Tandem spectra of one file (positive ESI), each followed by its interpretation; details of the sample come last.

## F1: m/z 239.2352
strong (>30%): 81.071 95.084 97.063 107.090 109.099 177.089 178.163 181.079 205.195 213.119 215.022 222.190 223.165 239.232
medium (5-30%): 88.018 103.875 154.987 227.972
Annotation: Best ion formula, uncertain: C16H31O+. A better scan would help confirm this. Retention 72 s.

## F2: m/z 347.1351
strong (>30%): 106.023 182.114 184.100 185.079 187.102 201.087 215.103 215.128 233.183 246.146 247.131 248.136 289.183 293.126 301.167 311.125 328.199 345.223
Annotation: Best ion formula, uncertain: C15H23O9+. A better scan would help confirm this. Much of the strong signal is not assigned to this ion. Retention 138 s.

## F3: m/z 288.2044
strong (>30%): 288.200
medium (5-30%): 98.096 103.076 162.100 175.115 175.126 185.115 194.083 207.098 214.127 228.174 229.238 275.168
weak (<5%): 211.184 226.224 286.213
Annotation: Low-mass fragments fit 98.096 C6H12N+. Retention 174 s.

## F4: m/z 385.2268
strong (>30%): 151.096 [C6H15O4+] 305.272
medium (5-30%): 107.071 [C4H11O3+] 327.199 345.208 383.241
weak (<5%): 90.055 93.062 95.087 133.085 [C6H13O3+] 159.076 188.124 231.058 306.274 328.181 350.208 353.253 367.266
Annotation: Ion C17H37O7S+, likely [M+H]+ of C17H36O7S; structure open. A better scan would help confirm this. Retention 309 s.
Structure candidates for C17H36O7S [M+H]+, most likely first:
- 2-[2-(2-undecoxyethoxy)ethoxy]ethyl hydrogen sulfate, CCCCCCCCCCCOCCOCCOCCOS(=O)(=O)O (0.43)
- not listed (0.57)

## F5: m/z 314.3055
strong (>30%): 296.294 [C19H38NO+]
medium (5-30%): 117.060 123.116 [C9H15+] 139.078 149.062 221.184 237.202 254.267 266.285 [C18H36N+] 268.270 268.295 278.282 [C19H36N+] 279.237 279.290 297.298 311.223 314.306 [C19H40NO2+ (precursor)]
weak (<5%): 175.201
Annotation: Ion C19H40NO2+, likely [M+H]+ of C19H39NO2; structure open. A better scan would help confirm this. Retention 362 s.

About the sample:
Organism: Homo sapiens
MS platform: maXis
Preparation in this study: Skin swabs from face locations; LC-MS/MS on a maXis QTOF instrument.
Treatment: Colgate facial cleanser
Material: facial skin swab
Time: day 14, 0 hours after use
Project: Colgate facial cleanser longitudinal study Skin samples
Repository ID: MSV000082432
